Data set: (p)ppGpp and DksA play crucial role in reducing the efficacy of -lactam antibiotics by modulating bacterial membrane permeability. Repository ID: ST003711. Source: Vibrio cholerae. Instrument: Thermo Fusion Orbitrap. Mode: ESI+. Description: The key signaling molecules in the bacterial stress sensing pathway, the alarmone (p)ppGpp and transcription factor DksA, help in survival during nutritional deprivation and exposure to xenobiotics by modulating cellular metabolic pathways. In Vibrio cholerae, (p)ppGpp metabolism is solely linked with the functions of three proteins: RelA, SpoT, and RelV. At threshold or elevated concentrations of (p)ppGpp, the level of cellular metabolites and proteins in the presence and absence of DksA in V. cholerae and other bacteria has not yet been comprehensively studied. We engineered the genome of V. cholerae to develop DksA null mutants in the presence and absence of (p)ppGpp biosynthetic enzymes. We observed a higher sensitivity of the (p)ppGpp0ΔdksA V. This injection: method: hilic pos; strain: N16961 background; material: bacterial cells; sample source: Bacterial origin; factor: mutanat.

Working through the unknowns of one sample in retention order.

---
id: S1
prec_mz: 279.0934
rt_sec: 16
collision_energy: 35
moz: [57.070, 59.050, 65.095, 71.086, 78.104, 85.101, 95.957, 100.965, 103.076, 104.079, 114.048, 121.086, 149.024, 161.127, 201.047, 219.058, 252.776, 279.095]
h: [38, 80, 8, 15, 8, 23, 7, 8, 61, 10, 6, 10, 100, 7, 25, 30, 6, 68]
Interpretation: Ion formula probably C18H16OP+. The spectrum may be mixed.

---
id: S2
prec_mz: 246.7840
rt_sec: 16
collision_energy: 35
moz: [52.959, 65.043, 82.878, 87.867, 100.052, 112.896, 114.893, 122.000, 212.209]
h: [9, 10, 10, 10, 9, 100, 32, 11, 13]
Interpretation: Likely inorganic or metal-containing ion.

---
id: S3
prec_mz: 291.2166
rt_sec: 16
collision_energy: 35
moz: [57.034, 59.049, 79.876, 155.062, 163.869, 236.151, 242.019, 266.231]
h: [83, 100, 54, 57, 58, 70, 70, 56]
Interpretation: Ion formula probably C15H31O5+. Much of the strong signal is not assigned to this ion.

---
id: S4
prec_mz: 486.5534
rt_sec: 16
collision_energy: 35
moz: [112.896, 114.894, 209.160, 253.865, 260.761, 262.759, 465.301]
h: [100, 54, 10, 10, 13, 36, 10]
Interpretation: Likely inorganic or metal-containing ion.

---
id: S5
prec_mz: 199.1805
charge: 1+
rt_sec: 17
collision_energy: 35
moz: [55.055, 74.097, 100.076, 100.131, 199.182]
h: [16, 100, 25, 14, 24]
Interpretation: [M+H]+ of C11H22N2O, probably 3-cyclohexyl-1,1-diethylurea, CCN(CC)C(=O)NC1CCCCC1. Likely class: Organic carbonic acids and derivatives.
Fragment ions: 199.182 precursor; 100.076 C5H10NO+; 74.097 C4H12N+; 55.055 C4H7+
Structure candidates for C11H22N2O [M+H]+, most likely first: 3-cyclohexyl-1,1-diethylurea, CCN(CC)C(=O)NC1CCCCC1 71%; none of these 29%

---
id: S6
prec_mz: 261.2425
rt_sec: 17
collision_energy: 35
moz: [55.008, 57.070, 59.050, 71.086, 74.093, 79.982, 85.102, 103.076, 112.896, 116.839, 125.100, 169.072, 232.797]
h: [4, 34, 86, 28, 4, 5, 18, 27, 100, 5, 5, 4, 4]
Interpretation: Likely formula C15H32O3 ([M+H]+, ion C15H33O3+).
Fragment ions: 103.076 C5H11O2+; 85.102 C6H13+; 71.086 C5H11+; 59.050 C3H7O+; 57.070 C4H9+
Structure candidates for C15H32O3 [M+H]+, most likely first: 1-[2-(2-methoxyethoxy)ethoxy]decane, CCCCCCCCCCOCCOCCOC 45%; none of these 55%

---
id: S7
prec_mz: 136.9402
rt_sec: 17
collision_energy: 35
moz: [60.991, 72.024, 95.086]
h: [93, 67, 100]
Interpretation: Likely inorganic or metal-containing ion. A better scan would help confirm this.

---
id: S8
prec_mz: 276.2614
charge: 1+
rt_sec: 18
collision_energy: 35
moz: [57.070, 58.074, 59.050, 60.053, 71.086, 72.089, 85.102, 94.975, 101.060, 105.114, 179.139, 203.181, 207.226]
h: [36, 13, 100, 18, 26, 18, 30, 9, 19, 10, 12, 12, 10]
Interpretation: Likely formula C16H34O3 ([M+H]+, ion C16H35O3+). What was isolated is the M+1 isotope of that ion.

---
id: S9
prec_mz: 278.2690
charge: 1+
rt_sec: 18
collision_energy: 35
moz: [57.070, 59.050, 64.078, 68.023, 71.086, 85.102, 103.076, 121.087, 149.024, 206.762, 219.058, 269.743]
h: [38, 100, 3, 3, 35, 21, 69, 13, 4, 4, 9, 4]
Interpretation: Tentatively 1-[2-(2-methoxyethoxy)ethoxy]decane, CCCCCCCCCCOCCOCCOC or a related isomer (C15H32O3, [M+NH4]+). Likely class: Organooxygen compounds.
Fragment ions: 121.087 C5H13O3+; 103.076 C5H11O2+; 85.102 C6H13+; 71.086 C5H11+; 59.050 C3H7O+; 57.070 C4H9+
Structure candidates for C15H32O3 [M+NH4]+, most likely first: 1-[2-(2-methoxyethoxy)ethoxy]decane, CCCCCCCCCCOCCOCCOC 52%; 2-(1-decoxypropan-2-yloxy)ethanol, CCCCCCCCCCOCC(C)OCCO 4%; none of these 44%

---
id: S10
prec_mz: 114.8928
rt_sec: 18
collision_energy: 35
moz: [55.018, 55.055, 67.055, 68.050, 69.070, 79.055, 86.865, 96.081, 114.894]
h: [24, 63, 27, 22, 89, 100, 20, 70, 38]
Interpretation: No formula scored well. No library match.

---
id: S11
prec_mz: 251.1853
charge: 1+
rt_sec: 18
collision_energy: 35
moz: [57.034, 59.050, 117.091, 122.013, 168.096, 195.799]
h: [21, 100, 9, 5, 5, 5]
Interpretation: Tentatively Tetrapropylene glycol, CC(O)COC(C)COC(C)COC(C)CO or a related isomer (C12H26O5, [M+H]+). Likely class: Organooxygen compounds.
Fragment ions: 117.091 C6H13O2+; 59.050 C3H7O+; 57.034 C3H5O+
Structure candidates for C12H26O5 [M+H]+, most likely first: Tetrapropylene glycol, CC(O)COC(C)COC(C)COC(C)CO 32%; CC(O)COCC(C)OC(C)COCC(C)O 7%; 1-[2-[2-(2-hydroxypropoxy)propoxy]propoxy]propan-2-ol, CC(O)COCC(C)OCC(C)OCC(C)O 6%; 3-[3-[3-(3-hydroxypropoxy)propoxy]propoxy]propan-1-ol, OCCCOCCCOCCCOCCCO 4%; none of these 51%

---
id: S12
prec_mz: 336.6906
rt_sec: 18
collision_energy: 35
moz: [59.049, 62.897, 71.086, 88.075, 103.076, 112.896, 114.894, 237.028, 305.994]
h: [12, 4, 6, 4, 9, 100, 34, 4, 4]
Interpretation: Likely inorganic or metal-containing ion.

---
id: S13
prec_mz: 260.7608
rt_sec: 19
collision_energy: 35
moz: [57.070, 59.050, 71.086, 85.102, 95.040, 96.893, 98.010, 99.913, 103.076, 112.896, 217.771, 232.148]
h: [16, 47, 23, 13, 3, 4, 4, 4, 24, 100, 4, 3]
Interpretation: No formula scored well. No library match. The spectrum may be mixed.

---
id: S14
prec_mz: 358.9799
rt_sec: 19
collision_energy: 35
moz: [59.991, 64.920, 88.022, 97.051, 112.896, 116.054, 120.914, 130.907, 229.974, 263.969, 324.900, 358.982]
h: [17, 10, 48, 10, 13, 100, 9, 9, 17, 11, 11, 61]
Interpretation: Probably not a sample metabolite as such: aluminium adduct ion, AlC15H8O7S+.

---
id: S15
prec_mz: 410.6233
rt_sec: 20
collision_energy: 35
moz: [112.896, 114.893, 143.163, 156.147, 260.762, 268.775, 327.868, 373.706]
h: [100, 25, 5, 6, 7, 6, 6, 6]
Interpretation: Likely inorganic or metal-containing ion. A better scan would help confirm this.

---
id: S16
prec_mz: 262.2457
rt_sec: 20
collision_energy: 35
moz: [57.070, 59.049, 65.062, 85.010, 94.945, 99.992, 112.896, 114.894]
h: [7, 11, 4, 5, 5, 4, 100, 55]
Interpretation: Composition C15H33O3+; not identified further. What was isolated is the M+1 isotope of that ion. The spectrum may be mixed.

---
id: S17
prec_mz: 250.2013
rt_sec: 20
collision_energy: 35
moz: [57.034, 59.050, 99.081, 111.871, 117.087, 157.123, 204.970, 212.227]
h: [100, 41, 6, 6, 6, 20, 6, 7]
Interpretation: Ion formula probably C12H28NO4+.
Fragment ions: 157.123 C9H17O2+; 99.081 C6H11O+; 59.050 C3H7O+; 57.034 C3H5O+
Structure candidates for C12H24O4 [M+NH4]+, most likely first: C=CCOCC(C)OCC(C)OCC(C)O 31%; 2-[2-(2-prop-2-enoxypropoxy)propoxy]propan-1-ol, C=CCOC(C)COC(C)COC(C)CO 5%; none of these 64%

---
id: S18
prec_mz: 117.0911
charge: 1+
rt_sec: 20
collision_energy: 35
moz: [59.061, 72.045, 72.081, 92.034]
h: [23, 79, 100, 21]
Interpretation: Ion formula probably C6H13O2+. Possibly formed in the source. Much of the strong signal is not assigned to this ion.

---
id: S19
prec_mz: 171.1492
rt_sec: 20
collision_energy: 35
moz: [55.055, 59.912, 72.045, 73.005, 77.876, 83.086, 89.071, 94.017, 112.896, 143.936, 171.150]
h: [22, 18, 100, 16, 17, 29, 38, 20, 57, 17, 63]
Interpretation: Tentatively 3-Cyclohexyl-1,1-dimethylurea, CN(C)C(=O)NC1CCCCC1 (C9H18N2O, [M+H]+).
Fragment ions: 171.150 precursor; 89.071 C3H9N2O+; 83.086 C6H11+; 72.045 C3H6NO+; 55.055 C4H7+
Structure candidates for C9H18N2O [M+H]+, most likely first: 3-Cyclohexyl-1,1-dimethylurea, CN(C)C(=O)NC1CCCCC1 58%; N,N,4,4,6-pentamethyl-5,6-dihydro-1,3-oxazin-2-amine, CC1CC(C)(C)N=C(N(C)C)O1 5%; none of these 37%

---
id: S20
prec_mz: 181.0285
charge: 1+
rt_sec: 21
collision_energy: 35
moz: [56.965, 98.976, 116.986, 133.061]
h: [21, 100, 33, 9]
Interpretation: Likely inorganic or metal-containing ion.

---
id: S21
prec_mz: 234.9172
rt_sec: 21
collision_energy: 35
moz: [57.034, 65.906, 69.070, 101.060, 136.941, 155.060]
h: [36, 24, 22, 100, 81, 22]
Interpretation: Mass differences fit H3PO4 to 136.941. No formula scored well. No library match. The spectrum may be mixed.

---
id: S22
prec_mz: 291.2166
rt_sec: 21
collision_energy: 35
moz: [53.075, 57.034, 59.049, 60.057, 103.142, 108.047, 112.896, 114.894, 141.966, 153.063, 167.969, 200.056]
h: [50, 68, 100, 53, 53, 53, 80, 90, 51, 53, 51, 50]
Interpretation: Composition C15H31O5+; not identified further. A better scan would help confirm this. Much of the strong signal is not assigned to this ion.

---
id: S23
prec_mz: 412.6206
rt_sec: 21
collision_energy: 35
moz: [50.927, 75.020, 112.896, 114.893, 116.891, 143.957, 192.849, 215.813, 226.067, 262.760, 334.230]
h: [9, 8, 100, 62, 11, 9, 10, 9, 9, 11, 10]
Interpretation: Likely inorganic or metal-containing ion. A better scan would help confirm this.

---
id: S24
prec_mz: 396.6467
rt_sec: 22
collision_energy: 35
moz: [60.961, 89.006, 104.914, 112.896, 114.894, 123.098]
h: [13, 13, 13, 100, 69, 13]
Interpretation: Likely inorganic or metal-containing ion. A better scan would help confirm this.

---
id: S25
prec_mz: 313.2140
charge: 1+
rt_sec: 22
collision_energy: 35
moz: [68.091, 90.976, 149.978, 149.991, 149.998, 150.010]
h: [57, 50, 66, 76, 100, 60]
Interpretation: Composition C16H34KO3+; not identified further. Another ion of the same compound would help confirm this. Much of the strong signal is not assigned to this ion.
